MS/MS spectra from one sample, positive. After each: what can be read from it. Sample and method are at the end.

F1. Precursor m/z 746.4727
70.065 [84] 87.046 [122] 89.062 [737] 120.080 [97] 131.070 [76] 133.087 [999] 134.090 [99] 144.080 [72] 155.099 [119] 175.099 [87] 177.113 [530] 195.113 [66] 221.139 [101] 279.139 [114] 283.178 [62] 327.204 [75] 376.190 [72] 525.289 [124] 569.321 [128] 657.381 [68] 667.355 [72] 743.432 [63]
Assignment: Low-mass fragments fit 133.087 C6H13O3+, 87.046 C4H7O2+, 70.065 C4H8N+. Eluted at 4.4 min.

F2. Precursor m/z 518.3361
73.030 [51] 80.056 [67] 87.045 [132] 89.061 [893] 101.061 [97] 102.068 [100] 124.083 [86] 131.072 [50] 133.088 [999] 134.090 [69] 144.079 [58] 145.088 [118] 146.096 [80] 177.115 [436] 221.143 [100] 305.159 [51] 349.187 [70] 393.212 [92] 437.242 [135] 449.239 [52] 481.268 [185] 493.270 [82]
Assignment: Low-mass fragments fit 89.061 C4H9O2+, 87.045 C4H7O2+. Eluted at 4.4 min.

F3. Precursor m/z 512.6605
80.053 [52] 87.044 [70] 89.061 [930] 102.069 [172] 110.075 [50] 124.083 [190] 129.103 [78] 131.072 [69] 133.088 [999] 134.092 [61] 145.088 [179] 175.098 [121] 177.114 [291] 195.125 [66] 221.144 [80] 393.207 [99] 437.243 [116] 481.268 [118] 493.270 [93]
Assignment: Low-mass fragments fit 89.061 C4H9O2+, 87.044 C4H7O2+. Eluted at 4.4 min.

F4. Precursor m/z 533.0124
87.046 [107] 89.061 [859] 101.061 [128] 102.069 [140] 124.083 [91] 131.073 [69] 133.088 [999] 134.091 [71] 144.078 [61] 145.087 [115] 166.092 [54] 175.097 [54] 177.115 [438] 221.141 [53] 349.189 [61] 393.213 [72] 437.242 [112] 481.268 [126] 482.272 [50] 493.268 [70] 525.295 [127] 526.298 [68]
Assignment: Low-mass fragments fit 145.087 C7H13O3+, 87.046 C4H7O2+. Eluted at 4.4 min.

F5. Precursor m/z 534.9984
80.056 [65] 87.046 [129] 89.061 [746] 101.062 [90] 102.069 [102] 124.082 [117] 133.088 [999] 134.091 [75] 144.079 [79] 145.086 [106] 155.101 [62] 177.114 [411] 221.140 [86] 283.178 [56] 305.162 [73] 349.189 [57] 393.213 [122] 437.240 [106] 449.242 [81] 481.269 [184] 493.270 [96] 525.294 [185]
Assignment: Low-mass fragments fit 89.061 C4H9O2+, 87.046 C4H7O2+. Eluted at 4.4 min.

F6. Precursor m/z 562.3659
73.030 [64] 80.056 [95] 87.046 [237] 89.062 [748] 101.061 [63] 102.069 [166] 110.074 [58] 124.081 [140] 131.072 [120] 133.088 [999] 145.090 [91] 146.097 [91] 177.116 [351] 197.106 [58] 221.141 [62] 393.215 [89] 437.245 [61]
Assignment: Low-mass fragments fit 146.097 C10H12N+, 101.061 C5H9O2+. Eluted at 4.5 min.

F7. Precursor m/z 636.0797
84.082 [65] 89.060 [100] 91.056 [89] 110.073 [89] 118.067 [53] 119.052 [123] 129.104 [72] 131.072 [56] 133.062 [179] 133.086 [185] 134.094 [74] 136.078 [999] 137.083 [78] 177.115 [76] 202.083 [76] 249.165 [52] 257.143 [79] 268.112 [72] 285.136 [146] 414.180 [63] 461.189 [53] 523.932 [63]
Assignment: Low-mass fragments fit 91.056 C7H7+, 89.060 C4H9O2+, 84.082 C5H10N+. Eluted at 4.6 min.

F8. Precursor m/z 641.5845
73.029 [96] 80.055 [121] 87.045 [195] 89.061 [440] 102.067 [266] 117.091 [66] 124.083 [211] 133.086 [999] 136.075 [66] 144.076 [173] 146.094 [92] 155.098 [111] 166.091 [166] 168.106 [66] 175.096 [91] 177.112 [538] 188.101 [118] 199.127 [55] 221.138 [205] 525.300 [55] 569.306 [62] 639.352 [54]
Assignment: Low-mass fragments fit 144.076 C5H10N3O2+, 89.061 C4H9O2+, 87.045 C4H7O2+, 73.029 C3H5O2+. Eluted at 5.1 min.

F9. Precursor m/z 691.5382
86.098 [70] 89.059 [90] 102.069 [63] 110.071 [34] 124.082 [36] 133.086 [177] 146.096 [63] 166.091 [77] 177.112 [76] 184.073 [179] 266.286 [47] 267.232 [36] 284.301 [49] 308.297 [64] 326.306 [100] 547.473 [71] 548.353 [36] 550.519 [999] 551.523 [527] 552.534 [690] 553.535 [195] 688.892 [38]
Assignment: Tentative composition C37H76N2O7P+. Eluted at 5.1 min.
Peaks: 552.534 C35H70NO3+ (loss of C2H6NO4P); 550.519 C35H68NO3+ (loss of C2H8NO4P); 326.306 C20H40NO2+; 308.297 C20H38NO+; 266.286 C18H36N+; 184.073 C5H15NO4P+; 86.098 C5H12N+

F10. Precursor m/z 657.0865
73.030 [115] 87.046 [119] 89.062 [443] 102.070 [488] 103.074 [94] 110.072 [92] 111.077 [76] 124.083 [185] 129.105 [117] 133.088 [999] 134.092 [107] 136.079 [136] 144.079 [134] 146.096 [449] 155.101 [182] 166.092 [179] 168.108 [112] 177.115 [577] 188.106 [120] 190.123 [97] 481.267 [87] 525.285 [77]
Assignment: Low-mass fragments fit 73.030 C3H5O2+. Eluted at 5.2 min.

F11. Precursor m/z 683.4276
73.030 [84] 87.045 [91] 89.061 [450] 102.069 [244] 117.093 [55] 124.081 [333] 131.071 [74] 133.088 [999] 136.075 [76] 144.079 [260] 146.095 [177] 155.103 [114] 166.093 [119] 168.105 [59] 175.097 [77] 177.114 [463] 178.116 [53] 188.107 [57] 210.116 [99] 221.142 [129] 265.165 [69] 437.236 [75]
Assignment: Low-mass fragments fit 117.093 C6H13O2+, 89.061 C4H9O2+, 87.045 C4H7O2+, 73.030 C3H5O2+. Eluted at 5.3 min.

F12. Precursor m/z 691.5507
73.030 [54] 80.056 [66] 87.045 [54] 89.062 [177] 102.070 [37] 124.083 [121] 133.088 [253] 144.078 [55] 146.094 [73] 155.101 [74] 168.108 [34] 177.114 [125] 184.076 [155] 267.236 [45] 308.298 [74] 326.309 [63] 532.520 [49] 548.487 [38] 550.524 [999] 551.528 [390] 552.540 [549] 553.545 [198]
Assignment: Likely inorganic or metal-containing ion. Eluted at 5.3 min.

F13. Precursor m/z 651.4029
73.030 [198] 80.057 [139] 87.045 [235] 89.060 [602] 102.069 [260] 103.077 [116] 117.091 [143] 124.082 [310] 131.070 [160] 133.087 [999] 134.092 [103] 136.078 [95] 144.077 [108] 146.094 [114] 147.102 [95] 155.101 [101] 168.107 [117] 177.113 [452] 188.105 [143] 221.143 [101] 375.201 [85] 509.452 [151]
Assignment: Low-mass fragments fit 144.077 C5H10N3O2+, 89.060 C4H9O2+, 87.045 C4H7O2+, 73.030 C3H5O2+. Eluted at 5.3 min.

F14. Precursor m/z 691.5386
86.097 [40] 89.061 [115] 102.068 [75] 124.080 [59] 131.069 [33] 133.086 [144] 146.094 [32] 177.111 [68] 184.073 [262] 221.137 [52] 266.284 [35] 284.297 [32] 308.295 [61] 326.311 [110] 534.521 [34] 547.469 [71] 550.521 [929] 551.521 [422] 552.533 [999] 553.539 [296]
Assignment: Tentative composition C37H76N2O7P+. Eluted at 5.5 min.
Peaks: 550.521 C35H68NO3+ (loss of C2H8NO4P); 308.295 C20H38NO+; 184.073 C5H15NO4P+

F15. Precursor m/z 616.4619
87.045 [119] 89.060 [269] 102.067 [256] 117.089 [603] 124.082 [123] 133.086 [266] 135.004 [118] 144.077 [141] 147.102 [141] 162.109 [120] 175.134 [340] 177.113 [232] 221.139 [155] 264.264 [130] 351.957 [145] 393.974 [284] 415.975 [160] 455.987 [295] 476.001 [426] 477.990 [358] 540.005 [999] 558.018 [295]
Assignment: The ion is C30H66NO11+. Some main peaks are unassigned, so the spectrum may be mixed. Eluted at 5.8 min.

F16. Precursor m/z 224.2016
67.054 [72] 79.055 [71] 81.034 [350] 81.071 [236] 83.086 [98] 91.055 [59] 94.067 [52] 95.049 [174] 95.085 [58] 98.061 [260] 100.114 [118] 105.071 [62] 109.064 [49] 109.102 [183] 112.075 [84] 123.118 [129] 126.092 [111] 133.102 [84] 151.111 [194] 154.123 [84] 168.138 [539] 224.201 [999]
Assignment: Likely the lipid FA 10:2 amide of isobutylamine (C14H25NO, [M+H]+). Eluted at 6.4 min.
Peaks: 224.201 C14H26NO+ (precursor); 168.138 C10H18NO+ (loss of C4H8); 154.123 C9H16NO+ (loss of C5H10); 126.092 C7H12NO+ (loss of C7H14); 123.118 C9H15+ (loss of C5H11NO); 112.075 C6H10NO+ (loss of C8H16); 109.102 C8H13+ (loss of C6H13NO); 109.064 C7H9O+ (loss of C7H17N); 105.071 C8H9+ (loss of C6H17NO); 98.061 C5H8NO+ (loss of C9H18); 95.085 C7H11+ (loss of C7H15NO); 95.049 C6H7O+ (loss of C8H19N); 91.055 C7H7+ (loss of C7H19NO); 83.086 C6H11+ (loss of C8H15NO); 81.071 C6H9+ (loss of C8H17NO); 81.034 C5H5O+ (loss of C9H21N); 79.055 C6H7+ (loss of C8H19NO); 67.054 C5H7+ (loss of C9H19NO)

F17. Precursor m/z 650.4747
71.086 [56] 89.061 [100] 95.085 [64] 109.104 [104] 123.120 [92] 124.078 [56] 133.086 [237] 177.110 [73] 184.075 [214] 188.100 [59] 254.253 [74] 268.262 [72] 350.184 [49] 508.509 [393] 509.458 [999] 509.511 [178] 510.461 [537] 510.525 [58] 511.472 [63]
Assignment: Tentative composition C34H69NO8P+. This scan alone may not settle the call. Eluted at 6.5 min.
Peaks: 511.472 C32H63O4+ (loss of C2H6NO4P); 510.525 C33H68NO2+ (loss of CHO6P); 509.458 C32H61O4+ (loss of C2H8NO4P); 508.509 C33H66NO2+ (loss of CH3O6P); 268.262 C17H34NO+; 184.075 C5H15NO4P+; 95.085 C7H11+; 71.086 C5H11+

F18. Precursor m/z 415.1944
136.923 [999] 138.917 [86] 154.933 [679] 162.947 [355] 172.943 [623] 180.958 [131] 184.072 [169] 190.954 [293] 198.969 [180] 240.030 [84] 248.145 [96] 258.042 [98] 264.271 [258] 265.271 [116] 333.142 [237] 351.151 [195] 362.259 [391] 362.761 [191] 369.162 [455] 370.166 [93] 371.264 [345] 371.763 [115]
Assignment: No confident match or formula. Eluted at 6.8 min.

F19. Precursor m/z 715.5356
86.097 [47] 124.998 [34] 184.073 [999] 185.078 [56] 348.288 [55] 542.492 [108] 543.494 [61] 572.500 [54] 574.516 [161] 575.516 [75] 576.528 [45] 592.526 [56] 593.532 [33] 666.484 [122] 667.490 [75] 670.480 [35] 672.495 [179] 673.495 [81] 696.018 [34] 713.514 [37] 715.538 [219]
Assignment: Tentative composition C37H77N2NaO7P+. This ion alone may not settle the call. Eluted at 7.0 min.
Peaks: 715.538 C37H77N2NaO7P+ (precursor); 672.495 C35H72NNaO7P+ (loss of C2H5N); 592.526 C35H71NNaO4+ (loss of C2H6NO3P); 574.516 C35H69NNaO3+ (loss of C2H8NO4P); 348.288 C20H39NNaO2+; 86.097 C5H12N+

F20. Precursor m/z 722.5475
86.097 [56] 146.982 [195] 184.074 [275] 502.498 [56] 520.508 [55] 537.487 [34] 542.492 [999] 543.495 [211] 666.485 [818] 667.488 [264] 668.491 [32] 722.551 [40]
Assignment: Precursor loses C4H8 to 666.485. Low-mass fragments fit 86.097 C5H12N+. Eluted at 7.1 min.

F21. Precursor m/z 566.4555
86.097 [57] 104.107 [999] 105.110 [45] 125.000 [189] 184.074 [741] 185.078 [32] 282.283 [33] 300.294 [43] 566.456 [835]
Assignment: Tentative composition C30H65NO6P+. Likely class: Glycerophospholipids. Eluted at 7.3 min.
Peaks: 566.456 C30H65NO6P+ (precursor); 184.074 C5H15NO4P+; 125.000 C2H6O4P+; 104.107 C5H14NO+; 86.097 C5H12N+

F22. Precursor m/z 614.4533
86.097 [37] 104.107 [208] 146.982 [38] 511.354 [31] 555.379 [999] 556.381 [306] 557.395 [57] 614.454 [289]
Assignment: Likely the lipid LPC O-24:1 (C32H66NO6P, [M+Na]+). This ion alone may not settle the call. Eluted at 7.4 min.
Peaks: 614.454 C32H66NNaO6P+ (precursor); 557.395 C29H59NaO6P+ (loss of C3H7N); 555.379 C29H57NaO6P+ (loss of C3H9N); 104.107 C5H14NO+

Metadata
Organism or sample type: Homo sapiens
Mass spectrometer: maXis
Preparation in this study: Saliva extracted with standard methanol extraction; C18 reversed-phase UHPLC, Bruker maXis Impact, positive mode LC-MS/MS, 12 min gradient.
Extract: methanol
Material: saliva
Time: time point 9
Title: SEED - Saliva Metabolomics
Keywords: SEED, Saliva
Accession: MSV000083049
